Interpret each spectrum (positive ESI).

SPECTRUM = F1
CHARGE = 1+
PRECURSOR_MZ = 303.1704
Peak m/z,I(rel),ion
69.070,78,C5H9+
81.070,63,C6H9+
86.097,36,
90.977,47,
93.070,36,
95.086,58,C7H11+
97.101,38,
107.086,41,C8H11+
112.076,127,C6H10NO+
124.076,242,C7H10NO+
125.079,30,
133.102,38,
138.092,38,
149.096,52,C10H13O+
152.107,36,
175.039,281,C10H7O3+
176.042,78,
180.102,1000,C10H14NO2+
181.106,107,
266.284,63,
303.170,81,C17H23N2O3+ precursor
//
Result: Best ion formula, uncertain: C17H23N2O3+. RT = 4.2 min.
Candidates for C17H19NO3 [M+NH4]+, with the chance of each: Piperine, O=C(C=CC=Cc1ccc2c(c1)OCO2)N1CCCCC1 (0.21) | other (0.79)

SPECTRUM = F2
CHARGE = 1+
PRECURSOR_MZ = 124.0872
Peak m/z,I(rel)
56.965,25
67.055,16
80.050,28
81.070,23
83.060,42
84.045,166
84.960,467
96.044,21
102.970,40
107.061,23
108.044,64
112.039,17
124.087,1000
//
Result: Best ion formula, uncertain: C6H10N3+. The call may need more than this one scan. RT = 4.3 min

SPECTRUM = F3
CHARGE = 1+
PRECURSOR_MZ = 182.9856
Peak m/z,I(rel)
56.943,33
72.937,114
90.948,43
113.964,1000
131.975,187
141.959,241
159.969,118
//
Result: Likely inorganic or metal-containing ion. RT = 4.2 min

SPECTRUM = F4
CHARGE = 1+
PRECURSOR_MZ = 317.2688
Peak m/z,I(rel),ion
55.055,295,C4H7+
57.070,435,C4H9+
67.055,206,C5H7+
69.070,1000,C5H9+
71.086,184,C5H11+
81.070,722,C6H9+
83.086,832,C6H11+
91.054,206,C7H7+
93.070,204,C7H9+
95.086,722,C7H11+
97.101,712,C7H13+
99.081,176,C6H11O+
105.070,174,C8H9+
107.086,377,C8H11+
109.101,384,C8H13+
111.081,158,C7H11O+
111.117,326,C8H15+
119.086,334,C9H11+
121.101,329,C9H13+
123.081,174,C8H11O+
123.117,180,C9H15+
125.096,211,C8H13O+
133.102,294,C10H13+
135.117,264,C10H15+
137.097,157,C9H13O+
139.112,144,C9H15O+
147.117,276,C11H15+
149.133,209,C11H17+
161.132,134,C12H17+
163.148,196,C12H19+
165.091,350,
168.089,147,
175.148,216,
245.227,353,C18H29+ (H8O4 lost)
263.237,238,C18H31O+ (3 H2O lost)
301.180,163,
//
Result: Likely 9,10-Dihydroxystearic acid, CCCCCCCCC(O)C(O)CCCCCCCC(=O)O or a close isomer (C18H36O4, [M+H]+). Class: Fatty Acyls. RT = 4.5 min

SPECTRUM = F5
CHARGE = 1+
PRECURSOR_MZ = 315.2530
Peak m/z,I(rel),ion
55.055,188,C4H7+
57.070,225,C4H9+
60.045,641,
67.055,327,C5H7+
69.070,333,C5H9+
71.086,140,C5H11+
81.070,523,C6H9+
83.086,273,C6H11+
93.070,204,C7H9+
95.086,594,C7H11+
97.065,104,C6H9O+
97.101,202,C7H13+
105.034,132,C7H5O+
107.086,203,C8H11+
109.101,337,C8H13+
111.117,104,C8H15+
119.086,122,C9H11+
121.101,360,C9H13+
123.117,152,C9H15+
127.112,118,C8H15O+
133.102,110,C10H13+
135.117,272,C10H15+
137.133,103,C10H17+
147.117,145,C11H15+
149.060,1000,
149.133,137,C11H17+
150.063,111,
159.117,109,C12H15+
161.132,139,C12H17+
167.086,580,
168.089,106,
233.226,125,C17H29+ (CH6O4 lost)
245.227,103,
261.221,148,C18H29O+ (3 H2O lost)
279.232,499,C18H31O2+ (2 H2O lost)
298.275,128,
//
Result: Ion formula C18H35O4+; adduct and structure open. RT = 4.5 min

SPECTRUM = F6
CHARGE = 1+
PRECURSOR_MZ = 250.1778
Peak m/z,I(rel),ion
55.055,31,C4H7+
57.034,29,C3H5O+
57.070,34,C4H9+
59.050,70,C3H7O+
67.055,56,C5H7+
71.049,34,C4H7O+
79.054,45,C6H7+
81.070,111,C6H9+
87.044,32,C4H7O2+
91.887,29,
93.070,76,C7H9+
95.049,53,C6H7O+
95.086,184,C7H11+
99.080,42,C6H11O+
105.070,48,C8H9+
107.086,67,C8H11+
109.101,79,C8H13+
119.086,37,C9H11+
121.101,57,C9H13+
123.081,39,C8H11O+
123.117,42,C9H15+
125.096,29,C8H13O+
131.086,34,C10H11+
133.102,55,C10H13+
135.117,39,C10H15+
137.097,31,C9H13O+
145.102,41,C11H13+
147.118,50,C11H15+
149.097,31,C10H13O+
149.133,35,C11H17+
153.091,32,C9H13O2+ (C4H12NNa lost)
173.132,38,C13H17+ (H8NNaO2 lost)
205.159,45,
206.154,60,
233.154,32,
250.178,1000,C13H25NNaO2+ precursor
//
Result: Tentatively 13-aminotridec-8-enoic acid, NCCCCC=CCCCCCCC(=O)O or a related isomer (C13H25NO2, [M+Na]+). Class: Fatty Acyls. Another ion of the same compound would help confirm this. RT = 4.2 min

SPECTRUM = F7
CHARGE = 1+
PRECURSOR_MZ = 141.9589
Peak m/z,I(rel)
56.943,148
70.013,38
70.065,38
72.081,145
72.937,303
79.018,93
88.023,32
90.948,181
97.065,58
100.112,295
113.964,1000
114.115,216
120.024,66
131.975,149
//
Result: Likely inorganic or metal-containing ion. RT = 4.5 min

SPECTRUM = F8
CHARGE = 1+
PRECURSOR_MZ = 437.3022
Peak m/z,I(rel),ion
57.070,114,C4H9+
67.055,44,C5H7+
69.070,70,C5H9+
70.066,68,C4H8N+
71.086,123,C5H11+
79.054,45,C6H7+
81.045,55,C4H5N2+
81.070,154,C6H9+
95.086,85,C7H11+
97.101,72,C7H13+
99.044,44,C5H7O2+
99.081,46,C6H11O+
107.086,79,C8H11+
109.065,59,C7H9O+
109.101,55,C8H13+
111.081,62,C7H11O+
119.086,65,C9H11+
121.102,57,C9H13+
123.056,750,C6H7N2O+
123.117,64,C9H15+
124.059,52,
125.097,115,C8H13O+
133.102,68,C10H13+
135.117,49,C10H15+
141.066,836,C6H9N2O2+
142.070,44,
204.175,402,C14H22N+
267.207,316,C15H27N2O2+
268.211,64,
276.196,159,C17H26NO2+
321.218,58,C18H29N2O3+
339.229,94,C18H31N2O4+ (C6H10O lost)
397.272,281,
398.273,68,
419.291,69,C24H39N2O4+ (H2O lost)
437.301,1000,C24H41N2O5+ precursor
//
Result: Best ion formula, uncertain: C24H41N2O5+. A better scan would help confirm this. RT = 4.2 min

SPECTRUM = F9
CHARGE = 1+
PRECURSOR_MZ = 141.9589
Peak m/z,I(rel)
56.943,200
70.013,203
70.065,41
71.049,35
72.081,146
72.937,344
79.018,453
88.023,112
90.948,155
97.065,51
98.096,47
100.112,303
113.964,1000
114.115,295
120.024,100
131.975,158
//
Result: Likely iron adduct ion: FeC3H4NO2+. RT = 4.3 min

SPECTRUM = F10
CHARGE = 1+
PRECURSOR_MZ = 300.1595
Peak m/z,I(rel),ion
69.070,208,C5H9+
84.081,117,C5H10N+
86.097,292,C5H12N+
89.060,121,
112.076,1000,C6H10NO+
113.079,38,
123.044,108,C7H7O2+
131.049,51,C9H7O+
133.086,67,
138.092,31,
141.070,110,C11H9+
149.060,81,C9H9O2+
164.107,70,C10H14NO+
169.065,427,C12H9O+
170.068,65,
173.060,99,C11H9O2+
187.076,135,C12H11O2+
197.060,173,C13H9O2+
199.039,41,C12H7O3+
215.071,726,C13H11O3+ (C5H11N lost)
216.074,97,
283.175,39,
284.128,44,C17H18NO3+ (CH4 lost)
300.160,347,C18H22NO3+ precursor
//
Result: Tentatively O=C(C=CC=CC=Cc1ccc(O)c(O)c1)N1CCCCC1 (C18H21NO3, [M+H]+). RT = 4.0 min.
Candidates for C18H21NO3 [M+H]+, with the chance of each: O=C(C=CC=CC=Cc1ccc(O)c(O)c1)N1CCCCC1 (0.56) | other (0.44)

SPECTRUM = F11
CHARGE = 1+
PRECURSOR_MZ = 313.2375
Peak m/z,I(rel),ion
67.055,561,C5H7+
69.070,471,C5H9+
71.086,378,C5H11+
79.054,238,C6H7+
81.070,1000,C6H9+
83.086,341,C6H11+
93.070,379,C7H9+
95.086,739,C7H11+
99.081,404,C6H11O+
105.070,333,C8H9+
107.086,573,C8H11+
109.101,533,C8H13+
119.086,333,C9H11+
121.101,563,C9H13+
123.117,321,C9H15+
125.096,286,C8H13O+
128.144,251,
133.101,258,C10H13+
135.117,309,C10H15+
139.112,259,C9H15O+
142.159,916,
145.101,260,C11H13+
147.117,826,C11H15+
149.060,910,C9H9O2+
149.096,222,C10H13O+
149.133,251,C11H17+
151.112,355,C10H15O+
154.123,333,
155.107,212,C9H15O2+
165.128,493,C11H17O+
172.133,853,
185.118,234,C10H17O3+
259.206,217,C18H27O+ (3 H2O lost)
277.216,518,C18H29O2+ (2 H2O lost)
279.233,306,
296.258,487,
//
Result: C18H33O4+; most likely C18H32O4 as [M+H]+. No structure assigned. RT = 4.0 min

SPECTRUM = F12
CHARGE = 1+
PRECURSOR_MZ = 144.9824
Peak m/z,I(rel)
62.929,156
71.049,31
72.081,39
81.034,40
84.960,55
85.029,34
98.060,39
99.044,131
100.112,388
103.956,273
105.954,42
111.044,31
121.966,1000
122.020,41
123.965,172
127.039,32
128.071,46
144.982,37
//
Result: Likely inorganic or metal-containing ion. A better scan would help confirm this. RT = 4.5 min

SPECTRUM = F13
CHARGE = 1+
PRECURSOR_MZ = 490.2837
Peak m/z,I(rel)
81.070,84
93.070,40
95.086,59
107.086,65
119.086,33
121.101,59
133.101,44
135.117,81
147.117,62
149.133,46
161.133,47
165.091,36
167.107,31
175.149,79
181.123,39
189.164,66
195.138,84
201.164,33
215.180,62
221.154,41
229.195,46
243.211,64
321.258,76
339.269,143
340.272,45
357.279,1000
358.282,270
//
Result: Ion formula C24H44NO7S+; adduct and structure open. RT = 4.4 min

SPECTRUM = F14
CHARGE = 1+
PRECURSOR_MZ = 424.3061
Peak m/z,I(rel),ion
70.065,585,C4H8N+
81.070,140,C6H9+
83.086,74,C6H11+
85.065,85,C5H9O+
93.070,73,C7H9+
95.086,140,C7H11+
99.081,92,C6H11O+
107.086,140,C8H11+
109.065,86,C7H9O+
109.101,98,C8H13+
112.087,212,
119.086,81,C9H11+
121.102,112,C9H13+
123.081,94,C8H11O+
125.097,89,C8H13O+
133.102,147,C10H13+
135.117,65,C10H15+
138.128,183,C9H16N+
142.027,71,C6H6O4+•
145.101,91,C11H13+
147.118,160,C11H15+
149.096,59,C10H13O+
159.117,80,C12H15+
169.101,68,C13H13+
169.159,64,C11H21O+
185.133,68,C14H17+
189.127,66,C13H17O+
193.123,68,C12H17O2+
245.154,68,
261.185,60,C17H25O2+
292.228,98,C18H30NO2+
355.263,361,
373.274,148,
378.301,176,C23H40NO3+ (CH2O2 lost)
406.296,98,C24H40NO4+ (H2O lost)
424.306,1000,C24H42NO5+ precursor
//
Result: C24H42NO5+; most likely C24H41NO5 as [M+H]+. No structure assigned. RT = 4.4 min

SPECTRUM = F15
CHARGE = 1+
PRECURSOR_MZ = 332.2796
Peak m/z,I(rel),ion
57.070,150,C4H9+
67.055,123,C5H7+
69.070,92,C5H9+
71.086,60,C5H11+
79.054,58,C6H7+
81.070,193,C6H9+
83.086,105,C6H11+
85.101,40,
86.097,83,
93.070,115,C7H9+
95.086,204,C7H11+
97.101,53,C7H13+
105.034,46,C7H5O+
107.086,74,C8H11+
109.101,221,C8H13+
119.086,45,C9H11+
121.101,127,C9H13+
123.117,43,C9H15+
127.112,101,C8H15O+
133.102,47,C10H13+
135.044,174,
135.117,111,C10H15+
137.096,40,C9H13O+
147.117,44,C11H15+
149.060,364,
150.063,61,
155.107,234,C9H15O2+
161.132,52,C12H17+
173.117,225,C9H17O3+
233.226,45,C17H29+ (CH9NO4 lost)
243.211,42,C18H27+ (H11NO4 lost)
261.222,79,C18H29O+ (H9NO3 lost)
279.232,267,C18H31O2+ (2 H2O + NH3 lost)
280.236,54,
288.160,1000,
289.163,111,
//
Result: C18H38NO4+; most likely C18H34O4 as [M+NH4]+. No structure assigned. A better scan would help confirm this. RT = 4.5 min

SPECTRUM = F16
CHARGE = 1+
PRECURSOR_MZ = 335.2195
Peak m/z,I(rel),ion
55.055,101,C4H7+
67.055,136,C5H7+
69.070,168,C5H9+
79.054,109,C6H7+
81.070,245,C6H9+
83.086,99,C6H11+
93.070,278,C7H9+
95.049,145,C6H7O+
95.086,259,C7H11+
97.101,100,C7H13+
99.044,151,C5H7O2+
99.081,113,C6H11O+
107.086,204,C8H11+
109.065,239,C7H9O+
109.101,210,C8H13+
111.081,183,C7H11O+
119.086,168,C9H11+
121.101,188,C9H13+
123.081,166,C8H11O+
125.097,106,C8H13O+
129.091,108,C7H13O2+
130.066,124,
133.101,148,C10H13+
135.117,184,C10H15+
147.081,131,C10H11O+
149.097,105,C10H13O+
149.133,101,C11H17+
151.112,142,C10H15O+
159.117,130,C12H15+
173.133,170,C13H17+
176.071,107,
299.201,99,
317.211,177,
319.190,108,
319.226,103,
335.219,1000,C18H32NaO4+ precursor
//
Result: Tentatively the lipid FA 18:2;O2 (C18H32O4, [M+Na]+). Another ion of the same compound would help confirm this. RT = 4.2 min

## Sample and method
Source: Homo sapiens
Instrument: Q Exactive
Study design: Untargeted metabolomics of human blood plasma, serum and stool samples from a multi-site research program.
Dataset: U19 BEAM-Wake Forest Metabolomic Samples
